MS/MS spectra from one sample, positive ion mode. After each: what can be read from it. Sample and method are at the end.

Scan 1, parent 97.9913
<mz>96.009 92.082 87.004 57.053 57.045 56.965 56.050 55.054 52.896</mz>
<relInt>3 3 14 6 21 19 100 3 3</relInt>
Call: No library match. Formula: undetermined. The spectrum may be mixed. Retention time: 9.9 min. Energy setting: 40.

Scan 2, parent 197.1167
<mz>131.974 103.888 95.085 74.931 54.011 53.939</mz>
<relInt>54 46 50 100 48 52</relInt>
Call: Composition C11H17O3+; not identified further. Another ion of the same compound would help confirm this. Much of the strong signal is not assigned to this ion. The spectrum may be mixed. Retention time: 10.0 min. Energy setting: 40.

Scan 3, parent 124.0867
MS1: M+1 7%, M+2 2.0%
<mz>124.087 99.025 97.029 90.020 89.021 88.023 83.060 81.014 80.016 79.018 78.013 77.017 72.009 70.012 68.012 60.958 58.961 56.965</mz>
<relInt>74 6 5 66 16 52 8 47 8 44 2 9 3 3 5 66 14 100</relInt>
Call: Composition C6H10N3+; not identified further. May be an in-source fragment. Much of the strong signal is not assigned to this ion. Retention time: 10.0 min. Energy setting: 40.

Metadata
Sample origin: Canis lupus familiaris
MS platform: Thermo Q Exactive Orbitrap
Run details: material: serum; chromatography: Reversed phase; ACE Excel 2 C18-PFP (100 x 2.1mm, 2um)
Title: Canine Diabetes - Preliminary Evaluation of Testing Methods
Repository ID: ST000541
